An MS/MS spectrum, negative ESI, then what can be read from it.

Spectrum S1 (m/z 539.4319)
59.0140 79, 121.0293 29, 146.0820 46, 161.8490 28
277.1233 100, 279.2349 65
Tentative composition C32H59O6-. This scan alone may not settle the call. The spectrum may be mixed. It comes off at 244 s. Energy setting: 30.

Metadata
Source: Caenorhabditis elegans
Mass spectrometer: Thermo Orbitrap ID-X Tribrid
Material: whole worms (day 1 adults)
Genotype: wild type
Method: negative mode lipidomics, C18
Time: day 1 adult
Medium: NGM plates with OP50, 51 mM NaCl
Sample: sample source: C.Elegans tissue
Study: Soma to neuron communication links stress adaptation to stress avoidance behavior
